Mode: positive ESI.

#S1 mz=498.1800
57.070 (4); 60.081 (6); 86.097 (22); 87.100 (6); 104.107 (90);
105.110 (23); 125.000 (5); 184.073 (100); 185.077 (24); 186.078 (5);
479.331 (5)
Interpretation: By mass alone: 104.107 C5H14NO+, 86.097 C5H12N+, 60.081 C3H10N+. Elutes at 6.8 min.

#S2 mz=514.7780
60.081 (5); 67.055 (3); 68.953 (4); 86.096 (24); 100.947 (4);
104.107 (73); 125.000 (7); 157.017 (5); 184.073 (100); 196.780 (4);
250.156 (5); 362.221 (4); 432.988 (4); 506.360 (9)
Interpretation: By mass alone: 104.107 C5H14NO+, 86.096 C5H12N+. Elutes at 6.9 min.

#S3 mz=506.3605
56.953 (7); 63.928 (6); 64.030 (5); 86.097 (100) "C5H12N+"; 125.000 (27) "C2H6O4P+";
129.925 (7); 142.910 (7); 163.016 (10) "C5H8O4P+"; 390.851 (8); 506.360 (79) "C26H53NO6P+ precursor"
Interpretation: Ion C26H53NO6P+, likely [M+H]+ of C26H52NO6P; structure open. (p = 0.70). Elutes at 8.0 min.

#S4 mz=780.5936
55.055 (6) "C4H7+"; 57.034 (11) "C3H5O+"; 57.070 (12) "C4H9+"; 59.050 (38) "C3H7O+"; 67.055 (18) "C5H7+";
69.070 (14) "C5H9+"; 71.086 (13) "C5H11+"; 79.054 (12) "C6H7+"; 81.070 (25) "C6H9+"; 83.086 (10) "C6H11+";
85.102 (7) "C6H13+"; 91.055 (9) "C7H7+"; 93.070 (13) "C7H9+"; 95.086 (13) "C7H11+"; 121.101 (13) "C9H13+";
146.983 (7); 257.893 (6); 294.316 (9) "C20H40N+"; 389.305 (100) "C25H41O3+"; 392.293 (31);
434.754 (7)
Interpretation: Ion formula probably C45H83NO7P+. This scan alone may not settle the call. (p = 0.60). Elutes at 8.8 min.

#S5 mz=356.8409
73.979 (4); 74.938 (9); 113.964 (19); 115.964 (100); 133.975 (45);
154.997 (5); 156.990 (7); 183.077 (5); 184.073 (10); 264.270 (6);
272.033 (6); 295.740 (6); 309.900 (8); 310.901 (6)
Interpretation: Reads as inorganic or metal-containing ion. (p = 0.80). Elutes at 9.0 min.

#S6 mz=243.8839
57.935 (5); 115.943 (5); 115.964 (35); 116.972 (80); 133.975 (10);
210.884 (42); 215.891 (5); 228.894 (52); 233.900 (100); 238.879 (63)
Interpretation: Reads as inorganic or metal-containing ion. (p = 0.80). Elutes at 9.9 min.

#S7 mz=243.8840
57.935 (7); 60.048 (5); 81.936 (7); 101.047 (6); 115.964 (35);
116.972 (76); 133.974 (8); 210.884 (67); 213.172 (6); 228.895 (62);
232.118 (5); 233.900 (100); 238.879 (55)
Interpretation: Reads as inorganic or metal-containing ion. (p = 0.80). Elutes at 10.5 min.

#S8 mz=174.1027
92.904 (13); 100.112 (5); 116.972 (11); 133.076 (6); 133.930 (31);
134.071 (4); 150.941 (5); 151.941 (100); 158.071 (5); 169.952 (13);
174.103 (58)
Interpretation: Ion formula probably C10H12N3+. This spectrum alone may not be enough to confirm it. Much of the strong signal is not assigned to this ion. Elutes at 11.8 min.

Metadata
Organism: Mus musculus
Acquired on: Q Exactive
This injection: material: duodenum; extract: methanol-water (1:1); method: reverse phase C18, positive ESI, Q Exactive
Dataset: ABX 3D Mouse Plates 1-16
MassIVE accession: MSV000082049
